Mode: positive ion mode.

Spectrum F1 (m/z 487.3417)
[57.0710,1028] C4H9+ | [69.0710,1807] C5H9+ | [71.0866,568] C5H11+ | [73.0294,952] C3H5O2+ | [81.0707,548] C6H9+ | [83.0863,770] C6H11+ | [87.0449,10000] C4H7O2+ | [89.0606,1014] | [95.0864,734] C7H11+ | [100.1128,1053] | [109.1017,633] C8H13+ | [115.0757,595] C6H11O2+ | [117.0549,898] C5H9O3+ | [133.0865,875] | [249.1639,884] C19H21+ | [251.1795,828] C19H23+ | [335.2373,1586] | [353.2478,1432] C24H33O2+ | [375.3049,6343] C28H39+ | [376.3071,1450] | [393.3150,1707] C28H41O+ (loss of C2H6O4) | [487.3400,732] C30H47O5+ (precursor)
Assignment: Tentative composition C30H47O5+. (p = 0.72). It comes off at 16.1 min.

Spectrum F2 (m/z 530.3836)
[57.0710,997] C4H9+ | [71.0866,1268] C5H11+ | [73.0294,1582] C3H5O2+ | [73.0658,837] C4H9O+ | [76.0403,1394] C2H6NO2+ | [87.0449,10000] C4H7O2+ | [89.0605,1532] | [100.1129,1294] C6H14N+ | [105.0706,3752] C8H9+ | [115.0392,796] C5H7O3+ | [115.0757,764] C6H11O2+ | [117.0551,1009] C5H9O3+ | [121.0650,838] C8H9O+ | [132.1025,2286] C6H14NO2+ | [133.0864,975] | [321.2577,1027] C24H33+ | [339.2684,964] C24H35O+ | [459.3252,1874] C32H43O2+ (loss of H9NO3) | [460.3313,712] | [468.3184,1016] | [469.3198,804] | [528.3375,1836]
Assignment: Tentative composition C32H52NO5+. Class: Steroids and steroid derivatives. (p = 0.87). It comes off at 16.1 min.

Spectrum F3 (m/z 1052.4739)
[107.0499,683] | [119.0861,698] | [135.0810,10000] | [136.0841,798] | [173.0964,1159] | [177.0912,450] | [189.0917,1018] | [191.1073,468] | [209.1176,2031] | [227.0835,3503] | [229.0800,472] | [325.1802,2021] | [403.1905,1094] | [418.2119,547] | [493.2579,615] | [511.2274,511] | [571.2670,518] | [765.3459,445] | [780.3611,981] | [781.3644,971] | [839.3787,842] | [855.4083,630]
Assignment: By mass alone: 119.0861 C9H11+, 107.0499 C7H7O+. No formula scored well. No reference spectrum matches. It comes off at 16.1 min.

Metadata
Organism: Fusarium fujikuroi
MS platform: Q Exactive
Treatment: unconditioned medium control
Medium: high-nitrogen ICI medium (60 mM NH4NO3)
Material: culture extract
Title: Fusarium
MassIVE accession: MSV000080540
